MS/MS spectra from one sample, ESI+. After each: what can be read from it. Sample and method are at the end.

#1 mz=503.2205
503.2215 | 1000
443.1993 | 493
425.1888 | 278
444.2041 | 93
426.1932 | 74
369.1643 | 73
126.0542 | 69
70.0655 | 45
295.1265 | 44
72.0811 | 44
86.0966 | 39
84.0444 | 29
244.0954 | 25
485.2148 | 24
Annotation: Precursor loses C2H4O2 to 443.1993. Low-mass fragments fit 86.0966 C5H12N+, 84.0444 C4H6NO+, 72.0811 C4H10N+, 70.0655 C4H8N+. No confident formula. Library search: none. It comes off at 0.5 min.

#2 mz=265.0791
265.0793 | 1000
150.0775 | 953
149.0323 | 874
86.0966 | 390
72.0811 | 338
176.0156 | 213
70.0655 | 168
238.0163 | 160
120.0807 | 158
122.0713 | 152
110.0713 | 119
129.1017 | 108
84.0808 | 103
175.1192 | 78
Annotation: Composition C10H14N2NaO5+; not identified further. It comes off at 0.5 min.
Peaks:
  70.0655 C4H8N+
  72.0811 C4H10N+
  84.0808 C5H10N+
  86.0966 C5H12N+
  120.0807 C8H10N+
  129.1017 C6H13N2O+
  149.0323 C5H6N2NaO2+
  265.0793 precursor

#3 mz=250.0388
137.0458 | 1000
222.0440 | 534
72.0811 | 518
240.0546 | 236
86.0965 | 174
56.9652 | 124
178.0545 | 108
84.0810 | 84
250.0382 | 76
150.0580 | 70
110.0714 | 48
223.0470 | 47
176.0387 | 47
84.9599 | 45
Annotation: Precursor loses CO to 222.0440. Low-mass fragments fit 84.0810 C5H10N+, 72.0811 C4H10N+. No confident formula. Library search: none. It comes off at 0.6 min.

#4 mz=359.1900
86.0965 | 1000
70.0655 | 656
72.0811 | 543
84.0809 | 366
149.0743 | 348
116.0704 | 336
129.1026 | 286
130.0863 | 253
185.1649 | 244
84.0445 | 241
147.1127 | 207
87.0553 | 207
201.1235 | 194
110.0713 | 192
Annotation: Low-mass fragments fit 147.1127 C6H15N2O2+, 129.1026 C6H13N2O+, 116.0704 C5H10NO2+, 87.0553 C3H7N2O+, 86.0965 C5H12N+, 84.0809 C5H10N+, 84.0445 C4H6NO+, 72.0811 C4H10N+, 70.0655 C4H8N+. Often a marker: 86.0965 (leucine or isoleucine immonium), 84.0809 (lysine or pipecolate immonium), 84.0445 (glutamate or glutamine fragment); isomers are possible. No confident formula. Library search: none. It comes off at 0.6 min.

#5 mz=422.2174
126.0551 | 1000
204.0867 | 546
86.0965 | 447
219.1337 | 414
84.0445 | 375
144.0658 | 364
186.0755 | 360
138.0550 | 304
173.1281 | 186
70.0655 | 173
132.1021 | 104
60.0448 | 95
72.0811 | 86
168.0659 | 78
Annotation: Best ion formula, uncertain: C18H33KN5O4+. This ion alone may not settle the call. It comes off at 0.6 min.
Peaks:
  60.0448 C2H6NO+
  70.0655 C4H8N+
  72.0811 C4H10N+
  84.0445 C4H6NO+
  86.0965 C5H12N+
  126.0551 C6H8NO2+
  132.1021 C6H14NO2+
  138.0550 C7H8NO2+
  144.0658 C6H10NO3+
  168.0659 C8H10NO3+
  173.1281 C8H17N2O2+
  219.1337 C9H19N2O4+

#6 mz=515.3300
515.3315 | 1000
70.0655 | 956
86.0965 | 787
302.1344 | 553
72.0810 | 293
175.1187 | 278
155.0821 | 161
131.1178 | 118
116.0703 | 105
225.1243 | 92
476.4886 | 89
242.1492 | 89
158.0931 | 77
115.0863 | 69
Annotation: Best ion formula, uncertain: C22H43N8O6+. It comes off at 0.6 min.
Peaks:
  70.0655 C4H8N+
  72.0810 C4H10N+
  86.0965 C5H12N+
  115.0863 C5H11N2O+
  116.0703 C5H10NO2+
  131.1178 C6H15N2O+
  155.0821 C7H11N2O2+
  158.0931 C6H12N3O2+
  175.1187 C6H15N4O2+
  225.1243 C11H17N2O3+
  242.1492 C11H20N3O3+
  302.1344 C12H20N3O6+
  515.3315 precursor

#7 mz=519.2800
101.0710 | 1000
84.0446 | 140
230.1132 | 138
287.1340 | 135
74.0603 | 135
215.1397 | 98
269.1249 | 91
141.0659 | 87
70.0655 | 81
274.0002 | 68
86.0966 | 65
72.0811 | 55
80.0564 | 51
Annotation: Low-mass fragments fit 141.0659 C6H9N2O2+, 101.0710 C4H9N2O+, 86.0966 C5H12N+, 84.0446 C4H6NO+, 74.0603 C3H8NO+, 72.0811 C4H10N+, 70.0655 C4H8N+. No confident formula. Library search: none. It comes off at 0.6 min.

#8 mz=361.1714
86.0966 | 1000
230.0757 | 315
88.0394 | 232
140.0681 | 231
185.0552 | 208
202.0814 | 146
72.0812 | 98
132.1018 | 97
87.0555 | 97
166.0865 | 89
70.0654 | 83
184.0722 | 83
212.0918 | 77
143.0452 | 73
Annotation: [M+H]+ of C14H24N4O7; a weak lead is Leu-Asn-Asp, CC(C)CC(N)C(=O)NC(CC(N)=O)C(=O)NC(CC(=O)O)C(=O)O or something close to it. Class: Polypeptides. It comes off at 0.6 min.
Peaks:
  70.0654 C4H8N+
  72.0812 C4H10N+
  86.0966 C5H12N+
  87.0555 C3H7N2O+
  88.0394 C3H6NO2+
  132.1018 C6H14NO2+
  143.0452 C5H7N2O3+
  166.0865 C9H12NO2+
  184.0722 C7H10N3O3+
  185.0552 C7H9N2O4+
  202.0814 C7H12N3O4+
  212.0918 C10H14NO4+

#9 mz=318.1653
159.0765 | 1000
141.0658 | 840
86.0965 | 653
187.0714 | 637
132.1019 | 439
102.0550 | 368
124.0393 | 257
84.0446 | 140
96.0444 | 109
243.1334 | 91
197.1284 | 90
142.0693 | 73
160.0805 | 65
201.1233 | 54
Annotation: [M+H]+ of C13H23N3O6; a weak lead is Gly-Glu-Leu, CC(C)CC(NC(=O)C(CCC(=O)O)NC(=O)CN)C(=O)O or something close to it. Class: Carboxylic acids and derivatives. It comes off at 0.7 min.
Peaks:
  84.0446 C4H6NO+
  86.0965 C5H12N+
  96.0444 C5H6NO+
  102.0550 C4H8NO2+
  124.0393 C6H6NO2+
  132.1019 C6H14NO2+
  141.0658 C6H9N2O2+
  159.0765 C6H11N2O3+
  187.0714 C7H11N2O4+
  197.1284 C10H17N2O2+
  201.1233 C9H17N2O3+
  243.1334 C11H19N2O4+
Possible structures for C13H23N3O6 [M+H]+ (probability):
  33% Gly-Glu-Leu, CC(C)CC(NC(=O)C(CCC(=O)O)NC(=O)CN)C(=O)O
  9% Gly-Glu-Ile, CCC(C)C(NC(=O)C(CCC(=O)O)NC(=O)CN)C(=O)O
  58% none of these

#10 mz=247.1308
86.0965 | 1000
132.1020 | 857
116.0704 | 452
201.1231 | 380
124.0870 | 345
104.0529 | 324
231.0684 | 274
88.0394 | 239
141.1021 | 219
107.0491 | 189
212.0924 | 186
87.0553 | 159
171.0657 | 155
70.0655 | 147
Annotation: Low-mass fragments fit 88.0394 C3H6NO2+, 87.0553 C3H7N2O+, 86.0965 C5H12N+, 70.0655 C4H8N+. Often a marker: 86.0965 (leucine or isoleucine immonium); isomers are possible. No confident formula. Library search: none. It comes off at 0.7 min.

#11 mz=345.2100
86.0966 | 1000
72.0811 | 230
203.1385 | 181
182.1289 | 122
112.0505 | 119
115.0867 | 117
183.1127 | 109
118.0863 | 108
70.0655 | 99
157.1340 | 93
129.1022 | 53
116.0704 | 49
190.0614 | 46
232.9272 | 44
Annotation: Low-mass fragments fit 157.1340 C8H17N2O+, 118.0863 C5H12NO2+, 115.0867 C5H11N2O+, 86.0966 C5H12N+, 72.0811 C4H10N+, 70.0655 C4H8N+. Often a marker: 86.0966 (leucine or isoleucine immonium); isomers are possible. No confident formula. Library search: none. It comes off at 0.7 min.

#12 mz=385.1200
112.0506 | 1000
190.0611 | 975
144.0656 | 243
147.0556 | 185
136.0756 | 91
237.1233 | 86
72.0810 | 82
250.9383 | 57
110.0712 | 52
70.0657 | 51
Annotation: Low-mass fragments fit 144.0656 C6H10NO3+, 110.0712 C5H8N3+, 72.0810 C4H10N+, 70.0657 C4H8N+. No confident formula. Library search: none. It comes off at 0.8 min.

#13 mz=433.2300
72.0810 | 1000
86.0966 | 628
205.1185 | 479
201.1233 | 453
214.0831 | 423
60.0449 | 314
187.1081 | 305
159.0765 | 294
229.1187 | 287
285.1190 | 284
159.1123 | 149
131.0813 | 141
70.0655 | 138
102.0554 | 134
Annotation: C18H33N4O8+; most likely C18H32N4O8 as [M+H]+. No structure assigned. It comes off at 0.8 min.
Peaks:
  60.0449 C2H6NO+
  70.0655 C4H8N+
  72.0810 C4H10N+
  86.0966 C5H12N+
  102.0554 C4H8NO2+
  131.0813 C5H11N2O2+
  159.0765 C6H11N2O3+
  159.1123 C7H15N2O2+
  187.1081 C8H15N2O3+
  201.1233 C9H17N2O3+
  205.1185 C8H17N2O4+
  214.0831 C8H12N3O4+
  229.1187 C10H17N2O4+
  285.1190 C11H17N4O5+

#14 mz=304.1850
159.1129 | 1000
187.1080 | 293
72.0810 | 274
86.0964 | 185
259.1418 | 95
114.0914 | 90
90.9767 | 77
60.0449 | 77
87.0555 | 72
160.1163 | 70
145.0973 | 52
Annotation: [M+H]+ of C13H25N3O5; a weak lead is Ser-Val-Val, CC(C)C(NC(=O)C(NC(=O)C(N)CO)C(C)C)C(=O)O or something close to it. It comes off at 0.8 min.
Peaks:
  60.0449 C2H6NO+
  72.0810 C4H10N+
  86.0964 C5H12N+
  87.0555 C3H7N2O+
  114.0914 C6H12NO+
  145.0973 C6H13N2O2+
  159.1129 C7H15N2O2+
  187.1080 C8H15N2O3+
Possible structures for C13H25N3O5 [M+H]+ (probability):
  65% Ser-Val-Val, CC(C)C(NC(=O)C(NC(=O)C(N)CO)C(C)C)C(=O)O
  35% none of these

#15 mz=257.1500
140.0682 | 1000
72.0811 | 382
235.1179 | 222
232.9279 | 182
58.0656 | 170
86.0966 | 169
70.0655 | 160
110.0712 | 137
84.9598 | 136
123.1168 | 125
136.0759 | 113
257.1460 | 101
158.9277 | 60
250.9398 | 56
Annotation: Best ion formula, uncertain: C12H21N2O4+. This ion alone may not settle the call. Much of the strong signal is not assigned to this ion. It comes off at 0.9 min.

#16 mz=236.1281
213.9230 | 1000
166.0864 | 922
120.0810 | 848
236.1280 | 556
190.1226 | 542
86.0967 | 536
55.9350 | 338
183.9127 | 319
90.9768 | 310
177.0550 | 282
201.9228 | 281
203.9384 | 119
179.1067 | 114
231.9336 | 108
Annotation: C13H18NO3+; most likely C13H17NO3 as [M+H]+. No structure assigned. Class: Carboxylic acids and derivatives. It comes off at 1.0 min.
Peaks:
  86.0967 C5H12N+
  120.0810 C8H10N+
  166.0864 C9H12NO2+
  177.0550 C10H9O3+
  179.1067 C11H15O2+
  190.1226 C12H16NO+
  236.1280 precursor
Possible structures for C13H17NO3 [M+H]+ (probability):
  8% 2-(2-methylpropanoylamino)-3-phenylpropanoic acid, CC(C)C(=O)NC(Cc1ccccc1)C(=O)O
  6% CC(=O)C(C)NC(Cc1ccccc1)C(=O)O (in silico)
  5% Phe-C4:0, CCCC(=O)NC(Cc1ccccc1)C(=O)O
  81% none of these

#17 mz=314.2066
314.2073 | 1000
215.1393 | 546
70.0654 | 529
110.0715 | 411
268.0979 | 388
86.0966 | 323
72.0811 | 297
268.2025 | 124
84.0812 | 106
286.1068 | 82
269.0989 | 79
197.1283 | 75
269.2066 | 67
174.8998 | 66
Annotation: C15H28N3O4+; most likely C15H27N3O4 as [M+H]+. No structure assigned. It comes off at 1.1 min.
Peaks:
  70.0654 C4H8N+
  72.0811 C4H10N+
  84.0812 C5H10N+
  86.0966 C5H12N+
  110.0715 C5H8N3+
  197.1283 C10H17N2O2+
  215.1393 C10H19N2O3+
  268.2025 C14H26N3O2+
  314.2073 precursor
Possible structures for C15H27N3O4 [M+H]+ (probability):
  29% Val-Pro-Val, CC(C)C(N)C(=O)N1CCCC1C(=O)NC(C(=O)O)C(C)C
  7% CC(CC(=O)O)NC(=O)C1CCCCN1C(=O)C(N)C(C)C
  64% none of these

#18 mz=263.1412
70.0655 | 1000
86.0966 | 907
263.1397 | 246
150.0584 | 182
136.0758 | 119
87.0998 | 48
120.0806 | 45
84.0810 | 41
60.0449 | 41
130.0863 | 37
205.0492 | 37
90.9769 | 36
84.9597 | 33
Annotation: C11H23N2O3S+; most likely C11H22N2O3S as [M+H]+. No structure assigned. It comes off at 1.2 min.
Peaks:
  60.0449 C2H6NO+
  70.0655 C4H8N+
  84.0810 C5H10N+
  86.0966 C5H12N+
  120.0806 C8H10N+
  136.0758 C8H10NO+
  150.0584 C5H12NO2S+
  263.1397 precursor
Possible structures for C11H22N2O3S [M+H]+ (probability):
  17% Leu-met, CSCCC(NC(=O)C(N)CC(C)C)C(=O)O
  7% H-Ile-Met-OH, CCC(C)C(N)C(=O)NC(CCSC)C(=O)O
  76% none of these

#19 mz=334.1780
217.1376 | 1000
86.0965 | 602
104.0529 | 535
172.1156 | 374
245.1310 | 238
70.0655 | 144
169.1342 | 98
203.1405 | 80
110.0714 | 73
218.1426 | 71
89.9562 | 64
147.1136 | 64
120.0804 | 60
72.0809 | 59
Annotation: [M+H]+ of C14H27N3O4S; a weak lead is Met-Leu-Ala, CSCCC(N)C(=O)NC(CC(C)C)C(=O)NC(C)C(=O)O or something close to it. It comes off at 1.4 min.
Peaks:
  70.0655 C4H8N+
  72.0809 C4H10N+
  86.0965 C5H12N+
  104.0529 C4H10NS+
  110.0714 C5H8N3+
  120.0804 C8H10N+
  147.1136 C6H15N2O2+
  169.1342 C9H17N2O+
  172.1156 C9H18NS+
  217.1376 C10H21N2OS+
  245.1310 C11H21N2O2S+
Possible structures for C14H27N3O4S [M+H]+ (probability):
  14% Met-Leu-Ala, CSCCC(N)C(=O)NC(CC(C)C)C(=O)NC(C)C(=O)O
  9% Met-Ile-Ala, CCC(C)C(NC(=O)C(N)CCSC)C(=O)NC(C)C(=O)O
  77% none of these

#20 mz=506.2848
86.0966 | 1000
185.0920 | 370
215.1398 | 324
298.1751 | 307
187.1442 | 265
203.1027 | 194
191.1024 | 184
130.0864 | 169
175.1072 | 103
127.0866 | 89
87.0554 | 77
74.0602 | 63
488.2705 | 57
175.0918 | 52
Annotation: Best ion formula, uncertain: C21H40N5O9+. It comes off at 1.5 min.
Peaks:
  74.0602 C3H8NO+
  86.0966 C5H12N+
  87.0554 C3H7N2O+
  127.0866 C6H11N2O+
  130.0864 C6H12NO2+
  175.1072 C7H15N2O3+
  185.0920 C8H13N2O3+
  187.1442 C9H19N2O2+
  191.1024 C7H15N2O4+
  203.1027 C8H15N2O4+
  215.1398 C10H19N2O3+
  298.1751 C14H24N3O4+
  488.2705 C21H38N5O8+
Possible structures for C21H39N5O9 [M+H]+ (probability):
  11% CC(C)CC(NC(=O)C(NC(=O)C(N)C(C)O)C(C)O)C(=O)NC(C(=O)NC(C)C(=O)O)C(C)O (in silico)
  89% none of these

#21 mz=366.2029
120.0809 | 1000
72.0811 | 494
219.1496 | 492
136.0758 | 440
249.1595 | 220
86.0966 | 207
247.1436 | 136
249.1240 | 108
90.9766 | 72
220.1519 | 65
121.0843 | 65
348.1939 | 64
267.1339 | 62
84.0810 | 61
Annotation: C18H28N3O5+; most likely C18H27N3O5 as [M+H]+. No structure assigned. Class: Polypeptides. It comes off at 1.5 min.
Peaks:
  72.0811 C4H10N+
  84.0810 C5H10N+
  86.0966 C5H12N+
  120.0809 C8H10N+
  136.0758 C8H10NO+
  219.1496 C13H19N2O+
  247.1436 C14H19N2O2+
  249.1240 C13H17N2O3+
  249.1595 C14H21N2O2+
  267.1339 C13H19N2O4+
  348.1939 C18H26N3O4+
Possible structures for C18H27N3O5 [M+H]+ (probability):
  30% Val-Phe-Thr, CC(C)C(N)C(=O)NC(Cc1ccccc1)C(=O)NC(C(=O)O)C(C)O
  3% Phe-Val-Thr, CC(C)C(NC(=O)C(N)Cc1ccccc1)C(=O)NC(C(=O)O)C(C)O
  67% none of these

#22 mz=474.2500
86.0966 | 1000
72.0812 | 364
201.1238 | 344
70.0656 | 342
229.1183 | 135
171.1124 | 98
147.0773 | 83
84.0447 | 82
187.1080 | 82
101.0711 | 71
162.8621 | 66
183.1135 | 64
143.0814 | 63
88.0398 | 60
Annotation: Low-mass fragments fit 143.0814 C6H11N2O2+, 101.0711 C4H9N2O+, 88.0398 C3H6NO2+, 86.0966 C5H12N+, 84.0447 C4H6NO+, 72.0812 C4H10N+, 70.0656 C4H8N+. Often a marker: 86.0966 (leucine or isoleucine immonium), 70.0656 (proline immonium); isomers are possible. No confident formula. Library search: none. It comes off at 1.5 min.

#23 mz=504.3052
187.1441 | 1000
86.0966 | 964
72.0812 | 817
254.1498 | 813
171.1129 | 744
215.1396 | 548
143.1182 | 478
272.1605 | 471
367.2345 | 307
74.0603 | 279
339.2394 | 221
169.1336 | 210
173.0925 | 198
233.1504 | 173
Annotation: Low-mass fragments fit 143.1182 C7H15N2O+, 86.0966 C5H12N+, 74.0603 C3H8NO+, 72.0812 C4H10N+. Often a marker: 86.0966 (leucine or isoleucine immonium); isomers are possible. No confident formula. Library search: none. It comes off at 1.5 min.

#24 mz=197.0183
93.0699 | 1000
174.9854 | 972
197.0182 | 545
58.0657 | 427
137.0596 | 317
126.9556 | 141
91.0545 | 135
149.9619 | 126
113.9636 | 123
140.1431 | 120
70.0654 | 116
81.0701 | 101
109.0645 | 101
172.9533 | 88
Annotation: No confident formula. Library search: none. It comes off at 1.5 min.

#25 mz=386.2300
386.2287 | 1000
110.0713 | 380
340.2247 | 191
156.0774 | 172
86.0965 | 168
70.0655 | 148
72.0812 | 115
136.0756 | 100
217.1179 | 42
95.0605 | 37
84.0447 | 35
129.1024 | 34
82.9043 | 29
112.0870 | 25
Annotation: Best ion formula, uncertain: C18H32N3O6+. It comes off at 1.5 min.
Peaks:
  70.0655 C4H8N+
  72.0812 C4H10N+
  84.0447 C4H6NO+
  86.0965 C5H12N+
  95.0605 C5H7N2+
  110.0713 C5H8N3+
  112.0870 C5H10N3+
  129.1024 C6H13N2O+
  136.0756 C8H10NO+
  156.0774 C6H10N3O2+
  217.1179 C9H17N2O4+
  340.2247 C17H30N3O4+
  386.2287 precursor

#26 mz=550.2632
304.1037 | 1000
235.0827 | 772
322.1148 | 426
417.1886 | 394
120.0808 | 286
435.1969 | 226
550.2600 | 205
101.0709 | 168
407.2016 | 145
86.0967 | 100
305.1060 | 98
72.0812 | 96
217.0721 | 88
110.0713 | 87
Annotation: C24H36N7O8+; most likely C24H35N7O8 as [M+H]+. No structure assigned. Class: Polypeptides. It comes off at 1.7 min.
Peaks:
  72.0812 C4H10N+
  86.0967 C5H12N+
  101.0709 C4H9N2O+
  110.0713 C5H8N3+
  120.0808 C8H10N+
  217.0721 C10H9N4O2+
  322.1148 C13H16N5O5+
  435.1969 C19H27N6O6+
  550.2600 precursor

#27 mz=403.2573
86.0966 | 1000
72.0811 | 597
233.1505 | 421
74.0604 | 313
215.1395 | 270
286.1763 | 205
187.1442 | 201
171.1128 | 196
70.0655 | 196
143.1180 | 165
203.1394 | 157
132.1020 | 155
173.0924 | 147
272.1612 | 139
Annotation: Ranked ion formulas (unconfirmed): C23H35N2O4+ (91% of fragment height). Top candidate: [M+H]+ of C23H34N2O4. Assuming C23H35N2O4+: assigned ions: 233.1505 C10H21N2O4+, 215.1395 C10H19N2O3+, 203.1394 C9H19N2O3+, 187.1442 C9H19N2O2+, 173.0924 C7H13N2O3+, 171.1128 C8H15N2O2+, 143.1180 C7H15N2O+, 132.1020 C6H14NO2+, 86.0966 C5H12N+, 74.0604 C3H8NO+, 72.0811 C4H10N+, 70.0655 C4H8N+. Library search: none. It comes off at 1.7 min.

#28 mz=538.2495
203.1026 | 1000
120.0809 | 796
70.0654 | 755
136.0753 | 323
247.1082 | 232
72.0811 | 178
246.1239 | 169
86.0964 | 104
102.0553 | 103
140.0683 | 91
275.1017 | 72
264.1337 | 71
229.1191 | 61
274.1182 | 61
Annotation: C24H36N5O9+; most likely C24H35N5O9 as [M+H]+. No structure assigned. It comes off at 1.8 min.
Peaks:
  70.0654 C4H8N+
  72.0811 C4H10N+
  86.0964 C5H12N+
  102.0553 C4H8NO2+
  120.0809 C8H10N+
  136.0753 C8H10NO+
  203.1026 C8H15N2O4+
  229.1191 C10H17N2O4+
  246.1239 C13H16N3O2+
  247.1082 C13H15N2O3+
  264.1337 C13H18N3O3+
  274.1182 C14H16N3O3+
Possible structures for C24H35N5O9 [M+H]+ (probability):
  11% CC(O)C(NC(=O)C(N)CO)C(=O)NC(Cc1ccccc1)C(=O)N1CCCC1C(=O)NC(CO)C(=O)O (in silico)
  89% none of these

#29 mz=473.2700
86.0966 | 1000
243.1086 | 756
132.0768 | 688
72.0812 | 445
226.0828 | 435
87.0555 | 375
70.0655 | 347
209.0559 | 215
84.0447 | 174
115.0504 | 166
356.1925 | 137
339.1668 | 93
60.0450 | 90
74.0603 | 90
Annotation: Low-mass fragments fit 115.0504 C4H7N2O2+, 87.0555 C3H7N2O+, 86.0966 C5H12N+, 84.0447 C4H6NO+, 74.0603 C3H8NO+, 72.0812 C4H10N+, 70.0655 C4H8N+, 60.0450 C2H6NO+. Often a marker: 84.0447 (glutamate or glutamine fragment), 70.0655 (proline immonium); isomers are possible. No confident formula. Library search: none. It comes off at 1.8 min.

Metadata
Organism or sample type: Mus musculus
MS platform: Q Exactive
Preparation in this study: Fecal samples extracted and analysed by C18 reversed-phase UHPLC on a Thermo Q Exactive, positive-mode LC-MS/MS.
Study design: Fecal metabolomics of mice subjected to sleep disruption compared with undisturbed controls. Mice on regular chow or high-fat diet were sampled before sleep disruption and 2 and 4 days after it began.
Material: feces
Latitude and longitude as deposited: 42.06 N, 87.67 W
Time: before sleep disruption
Strain: C57BL/6N
Method: C18 RP UHPLC, Q Exactive, positive mode
Medium: high-fat diet
Treatment: sleep disruption
Study: ONR MouseStudy
